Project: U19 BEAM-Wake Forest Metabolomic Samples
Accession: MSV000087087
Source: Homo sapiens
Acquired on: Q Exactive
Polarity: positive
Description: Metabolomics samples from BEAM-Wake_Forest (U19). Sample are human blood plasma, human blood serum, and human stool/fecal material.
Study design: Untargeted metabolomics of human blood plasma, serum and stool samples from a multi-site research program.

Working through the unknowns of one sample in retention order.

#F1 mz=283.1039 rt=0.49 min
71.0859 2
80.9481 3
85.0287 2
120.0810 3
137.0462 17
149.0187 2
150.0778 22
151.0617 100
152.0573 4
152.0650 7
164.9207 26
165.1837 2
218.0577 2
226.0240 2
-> Likely formula C11H14N4O5 ([M+H]+, ion C11H15N4O5+). (p = 0.73).
Peak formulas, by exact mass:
  m/z 137.0462 C5H5N4O+
  m/z 151.0617 C6H7N4O+
Ranked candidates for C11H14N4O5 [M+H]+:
  1-Methylinosine, Cn1cnc2c(ncn2C2OC(CO)C(O)C2O)c1=O 0.20
  6-O-methylinosine, COc1ncnc2c1ncn2C1OC(CO)C(O)C1O 0.15
  Cn1cnc(=O)c2ncn(C3OC(CO)C(O)C3O)c21 0.03
  dehydrocoformycin, O=C1CNC=Nc2c1ncn2C1OC(CO)C(O)C1O 0.03
  something else 0.59

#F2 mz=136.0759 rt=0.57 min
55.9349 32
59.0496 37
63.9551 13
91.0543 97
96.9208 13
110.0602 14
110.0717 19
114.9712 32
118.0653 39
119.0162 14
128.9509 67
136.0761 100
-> Composition C8H10NO+; not identified further. May be an in-source fragment.

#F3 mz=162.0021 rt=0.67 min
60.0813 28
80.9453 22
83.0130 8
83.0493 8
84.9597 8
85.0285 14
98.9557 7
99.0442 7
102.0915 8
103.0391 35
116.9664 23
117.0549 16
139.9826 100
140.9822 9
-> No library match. No formula scored well. Fragments with one fitting formula: 83.0130 C4H3O2+.

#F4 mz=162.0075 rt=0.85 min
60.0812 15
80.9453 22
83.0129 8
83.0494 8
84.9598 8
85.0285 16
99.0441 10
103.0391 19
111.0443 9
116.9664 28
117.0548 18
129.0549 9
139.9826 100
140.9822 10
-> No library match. No formula scored well. Fragments with one fitting formula: 111.0443 C6H7O2+, 99.0441 C5H7O2+, 85.0285 C4H5O2+, 83.0494 C5H7O+, 83.0129 C4H3O2+.

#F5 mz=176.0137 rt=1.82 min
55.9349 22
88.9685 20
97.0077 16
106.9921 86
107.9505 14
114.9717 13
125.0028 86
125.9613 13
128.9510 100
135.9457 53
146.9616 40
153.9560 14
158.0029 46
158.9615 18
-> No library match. No formula scored well. Losses from the precursor: H2O to 158.0029, C5H8 to 107.9505.

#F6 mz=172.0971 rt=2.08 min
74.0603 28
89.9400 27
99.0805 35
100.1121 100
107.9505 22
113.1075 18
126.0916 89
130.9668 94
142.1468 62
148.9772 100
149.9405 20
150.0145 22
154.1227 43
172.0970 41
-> Likely formula C8H13NO3 ([M+H]+, ion C8H14NO3+). Much of the strong signal is not assigned to this ion.

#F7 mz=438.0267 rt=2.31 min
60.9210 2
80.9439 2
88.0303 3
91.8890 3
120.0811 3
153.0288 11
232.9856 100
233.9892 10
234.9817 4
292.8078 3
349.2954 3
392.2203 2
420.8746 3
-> Likely inorganic or metal-containing ion. (p = 0.80)

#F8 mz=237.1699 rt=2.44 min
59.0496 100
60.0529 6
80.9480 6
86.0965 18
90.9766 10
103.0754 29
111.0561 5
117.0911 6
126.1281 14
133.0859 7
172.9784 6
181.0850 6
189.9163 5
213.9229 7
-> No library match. No formula scored well. Fragments with one fitting formula: 133.0859 C6H13O3+, 126.1281 C8H16N+, 117.0911 C6H13O2+, 103.0754 C5H11O2+, 86.0965 C5H12N+, 59.0496 C3H7O+.

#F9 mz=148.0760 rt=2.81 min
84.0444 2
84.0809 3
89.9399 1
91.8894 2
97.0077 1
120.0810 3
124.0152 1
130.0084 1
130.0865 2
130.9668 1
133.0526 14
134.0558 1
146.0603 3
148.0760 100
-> Likely formula C9H9NO ([M+H]+, ion C9H10NO+). (p = 0.82).
Peak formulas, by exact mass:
  m/z 84.0444 C4H6NO+ (C5H4 lost)
  m/z 120.0810 C8H10N+ (CO lost)
  m/z 133.0526 C8H7NO+•
  m/z 148.0760 C9H10NO+ (precursor)
Ranked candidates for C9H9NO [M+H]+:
  3-methyl-1H-indol-5-ol, Cc1c[nH]c2ccc(O)cc12 0.15
  something else 0.85

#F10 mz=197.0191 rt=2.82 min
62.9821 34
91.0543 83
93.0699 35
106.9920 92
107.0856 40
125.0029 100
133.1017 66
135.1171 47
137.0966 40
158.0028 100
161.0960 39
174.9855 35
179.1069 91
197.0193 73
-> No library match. No formula scored well.

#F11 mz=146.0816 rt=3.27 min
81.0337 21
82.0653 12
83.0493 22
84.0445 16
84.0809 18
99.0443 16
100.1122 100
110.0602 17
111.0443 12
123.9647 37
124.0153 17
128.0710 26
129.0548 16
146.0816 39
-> Ion formula probably C6H12NO3+. (p = 0.61).
Peak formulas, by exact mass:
  m/z 81.0337 C5H5O+ (CH7NO2 lost)
  m/z 82.0653 C5H8N+ (CH2O2 + H2O lost)
  m/z 83.0493 C5H7O+ (CH5NO2 lost)
  m/z 84.0445 C4H6NO+ (C2H6O2 lost)
  m/z 84.0809 C5H10N+ (CH2O3 lost)
  m/z 99.0443 C5H7O2+ (CH5NO lost)
  m/z 110.0602 C6H8NO+ (2 H2O lost)
  m/z 111.0443 C6H7O2+ (H2O + NH3 lost)
  m/z 128.0710 C6H10NO2+ (H2O lost)
  m/z 129.0548 C6H9O3+ (NH3 lost)
  m/z 146.0816 C6H12NO3+ (precursor)

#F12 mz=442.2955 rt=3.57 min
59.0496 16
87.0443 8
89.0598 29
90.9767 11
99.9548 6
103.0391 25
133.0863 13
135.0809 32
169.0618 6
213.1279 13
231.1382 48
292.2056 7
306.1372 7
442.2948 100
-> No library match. No formula scored well. Fragments with one fitting formula: 135.0809 C9H11O+, 133.0863 C6H13O3+, 103.0391 C4H7O3+, 89.0598 C4H9O2+, 87.0443 C4H7O2+, 59.0496 C3H7O+.

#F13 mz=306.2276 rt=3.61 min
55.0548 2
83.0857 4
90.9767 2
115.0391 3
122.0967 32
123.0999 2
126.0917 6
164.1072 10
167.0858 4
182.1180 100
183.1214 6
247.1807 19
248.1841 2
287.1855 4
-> Ion formula probably C15H32NO5+. Another ion of the same compound would help confirm this. Much of the strong signal is not assigned to this ion.

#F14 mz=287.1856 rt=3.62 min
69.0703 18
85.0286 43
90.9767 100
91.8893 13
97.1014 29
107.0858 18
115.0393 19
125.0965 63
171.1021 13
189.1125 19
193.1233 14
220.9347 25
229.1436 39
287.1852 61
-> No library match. No formula scored well. Fragments with one fitting formula: 171.1021 C9H15O3+, 125.0965 C8H13O+, 115.0393 C5H7O3+, 107.0858 C8H11+, 97.1014 C7H13+, 85.0286 C4H5O2+, 69.0703 C5H9+.

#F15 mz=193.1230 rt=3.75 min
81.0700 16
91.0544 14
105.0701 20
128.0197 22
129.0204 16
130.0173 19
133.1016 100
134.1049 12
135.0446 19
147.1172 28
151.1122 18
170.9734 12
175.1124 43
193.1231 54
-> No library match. Ranked ion formulas (unconfirmed): C12H17O2+ (score 0.74, explains 73%). Under C12H17O2+: main product ions: 175.1124 C12H15O+, 151.1122 C10H15O+, 147.1172 C11H15+, 135.0446 C8H7O2+, 133.1016 C10H13+, 105.0701 C8H9+, 91.0544 C7H7+, 81.0700 C6H9+. Losses from the precursor: H2O to 175.1124, C2H2O to 151.1122, CH2O2 to 147.1172, C2H4O2 to 133.1016.

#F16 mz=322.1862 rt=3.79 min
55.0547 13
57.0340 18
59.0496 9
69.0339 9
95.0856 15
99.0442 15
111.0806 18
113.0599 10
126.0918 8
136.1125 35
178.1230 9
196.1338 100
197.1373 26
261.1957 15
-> Ion formula probably C14H28NO7+. The call may need more than this one scan. (p = 0.79).
Peak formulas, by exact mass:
  m/z 55.0547 C4H7+
  m/z 57.0340 C3H5O+
  m/z 59.0496 C3H7O+
  m/z 69.0339 C4H5O+
  m/z 95.0856 C7H11+
  m/z 99.0442 C5H7O2+
  m/z 111.0806 C7H11O+
  m/z 113.0599 C6H9O2+
  m/z 178.1230 C11H16NO+
  m/z 196.1338 C11H18NO2+

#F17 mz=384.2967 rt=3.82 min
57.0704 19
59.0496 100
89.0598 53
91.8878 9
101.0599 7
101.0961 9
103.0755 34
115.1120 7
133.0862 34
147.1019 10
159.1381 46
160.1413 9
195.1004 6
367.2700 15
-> Likely formula C18H38O7 ([M+NH4]+, ion C18H42NO7+). (p = 0.89).
Peak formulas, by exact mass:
  m/z 57.0704 C4H9+
  m/z 59.0496 C3H7O+
  m/z 89.0598 C4H9O2+
  m/z 101.0599 C5H9O2+
  m/z 101.0961 C6H13O+
  m/z 103.0755 C5H11O2+
  m/z 115.1120 C7H15O+
  m/z 133.0862 C6H13O3+
  m/z 147.1019 C7H15O3+
  m/z 159.1381 C9H19O2+
  m/z 367.2700 C18H39O7+ (NH3 lost)
Ranked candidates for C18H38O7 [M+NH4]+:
  CCCCOCCCOCCOCCOCCOCCOCCOC (in silico) 0.07
  CCCCCOCCOCCOCCOCCOCCOCCOC 0.06
  something else 0.87

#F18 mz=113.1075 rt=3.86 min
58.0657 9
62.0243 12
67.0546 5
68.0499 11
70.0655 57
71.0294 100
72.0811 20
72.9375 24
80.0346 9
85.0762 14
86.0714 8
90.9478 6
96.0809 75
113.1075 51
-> Likely formula C6H12N2 ([M+H]+, ion C6H13N2+). (p = 0.90).
Peak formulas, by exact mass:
  m/z 58.0657 C3H8N+ (C3H5N lost)
  m/z 67.0546 C5H7+ (CH6N2 lost)
  m/z 68.0499 C4H6N+ (C2H7N lost)
  m/z 70.0655 C4H8N+ (C2H5N lost)
  m/z 72.0811 C4H10N+ (C2H3N lost)
  m/z 85.0762 C4H9N2+ (C2H4 lost)
  m/z 96.0809 C6H10N+ (NH3 lost)
  m/z 113.1075 C6H13N2+ (precursor)

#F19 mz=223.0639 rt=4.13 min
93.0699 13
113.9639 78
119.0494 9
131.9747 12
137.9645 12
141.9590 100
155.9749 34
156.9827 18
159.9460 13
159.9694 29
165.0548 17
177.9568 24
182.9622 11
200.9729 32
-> Likely inorganic or metal-containing ion. (p = 0.80)

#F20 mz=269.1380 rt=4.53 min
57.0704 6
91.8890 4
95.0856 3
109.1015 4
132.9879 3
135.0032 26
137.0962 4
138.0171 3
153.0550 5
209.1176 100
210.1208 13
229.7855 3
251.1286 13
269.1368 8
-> Likely formula C14H20O5 ([M+H]+, ion C14H21O5+). (p = 0.72).
Peak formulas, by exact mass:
  m/z 57.0704 C4H9+
  m/z 137.0962 C9H13O+
  m/z 153.0550 C8H9O3+
  m/z 209.1176 C12H17O3+ (C2H4O2 lost)
  m/z 251.1286 C14H19O4+ (H2O lost)
  m/z 269.1368 C14H21O5+ (precursor)
Ranked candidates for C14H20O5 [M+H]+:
  CCCCCc1oc(CCC(=O)O)c(C(=O)O)c1C 0.51
  something else 0.49

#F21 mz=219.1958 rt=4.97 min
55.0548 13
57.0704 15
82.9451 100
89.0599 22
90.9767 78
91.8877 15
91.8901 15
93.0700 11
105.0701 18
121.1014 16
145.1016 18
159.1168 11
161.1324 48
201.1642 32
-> Composition C12H27O3+; not identified further. A better scan would help confirm this. Much of the strong signal is not assigned to this ion.

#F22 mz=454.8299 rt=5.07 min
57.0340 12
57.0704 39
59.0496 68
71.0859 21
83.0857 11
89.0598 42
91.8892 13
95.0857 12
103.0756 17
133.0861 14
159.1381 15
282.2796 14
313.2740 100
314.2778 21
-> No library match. No formula scored well. Fragments with one fitting formula: 159.1381 C9H19O2+, 133.0861 C6H13O3+, 103.0756 C5H11O2+, 95.0857 C7H11+, 89.0598 C4H9O2+, 83.0857 C6H11+, 71.0859 C5H11+, 59.0496 C3H7O+, 57.0704 C4H9+, 57.0340 C3H5O+.

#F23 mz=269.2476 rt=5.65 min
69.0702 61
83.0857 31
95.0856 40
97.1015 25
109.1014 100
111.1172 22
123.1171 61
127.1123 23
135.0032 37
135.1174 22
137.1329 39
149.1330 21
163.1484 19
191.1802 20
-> Likely formula C17H32O2 ([M+H]+, ion C17H33O2+). (p = 0.85).
Peak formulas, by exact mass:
  m/z 69.0702 C5H9+
  m/z 83.0857 C6H11+
  m/z 95.0856 C7H11+
  m/z 97.1015 C7H13+
  m/z 109.1014 C8H13+
  m/z 111.1172 C8H15+
  m/z 123.1171 C9H15+
  m/z 127.1123 C8H15O+
  m/z 135.1174 C10H15+
  m/z 137.1329 C10H17+
  m/z 191.1802 C14H23+ (C3H10O2 lost)
Ranked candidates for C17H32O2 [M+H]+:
  CC(O)CC1C(C)(O)CCC2C(C)(C)CCCC21C 0.16
  something else 0.84

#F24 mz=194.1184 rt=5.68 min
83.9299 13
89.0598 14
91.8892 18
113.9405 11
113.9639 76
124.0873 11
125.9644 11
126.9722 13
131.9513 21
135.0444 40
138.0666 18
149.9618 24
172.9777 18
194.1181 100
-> Ion formula probably C11H16NO2+. The call may need more than this one scan. Much of the strong signal is not assigned to this ion.

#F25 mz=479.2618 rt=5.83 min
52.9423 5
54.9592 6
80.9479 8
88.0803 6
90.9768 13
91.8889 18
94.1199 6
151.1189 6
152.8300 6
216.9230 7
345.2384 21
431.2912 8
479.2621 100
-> Composition C24H40NaO8+; not identified further. Another ion of the same compound would help confirm this.

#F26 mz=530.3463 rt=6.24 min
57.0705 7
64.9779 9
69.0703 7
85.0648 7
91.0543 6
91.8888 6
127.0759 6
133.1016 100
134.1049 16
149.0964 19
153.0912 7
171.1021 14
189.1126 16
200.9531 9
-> Ion formula probably C31H48NO6+. (p = 0.64).
Peak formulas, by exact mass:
  m/z 57.0705 C4H9+
  m/z 69.0703 C5H9+
  m/z 85.0648 C5H9O+
  m/z 91.0543 C7H7+
  m/z 127.0759 C7H11O2+
  m/z 133.1016 C10H13+
  m/z 149.0964 C10H13O+
  m/z 153.0912 C9H13O2+
  m/z 171.1021 C9H15O3+
  m/z 189.1126 C9H17O4+

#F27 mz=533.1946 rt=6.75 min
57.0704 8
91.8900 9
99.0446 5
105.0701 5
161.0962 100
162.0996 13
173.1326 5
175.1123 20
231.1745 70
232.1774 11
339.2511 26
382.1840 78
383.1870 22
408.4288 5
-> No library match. No formula scored well. Fragments with one fitting formula: 99.0446 C5H7O2+, 57.0704 C4H9+.

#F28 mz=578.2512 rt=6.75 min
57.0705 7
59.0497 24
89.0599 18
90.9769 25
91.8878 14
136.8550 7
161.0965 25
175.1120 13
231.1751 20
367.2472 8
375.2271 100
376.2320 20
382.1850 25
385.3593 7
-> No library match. No formula scored well. Fragments with one fitting formula: 89.0599 C4H9O2+, 59.0497 C3H7O+.

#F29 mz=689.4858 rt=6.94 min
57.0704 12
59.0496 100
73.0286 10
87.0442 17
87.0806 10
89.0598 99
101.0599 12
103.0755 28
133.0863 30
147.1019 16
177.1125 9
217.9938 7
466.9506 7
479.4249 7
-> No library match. Ranked ion formulas (unconfirmed): C37H69O11+ (score 0.11, explains 74%). Fragments with one fitting formula: 147.1019 C7H15O3+, 133.0863 C6H13O3+, 103.0755 C5H11O2+, 101.0599 C5H9O2+, 89.0598 C4H9O2+, 87.0806 C5H11O+, 87.0442 C4H7O2+, 73.0286 C3H5O2+, 59.0496 C3H7O+, 57.0704 C4H9+.
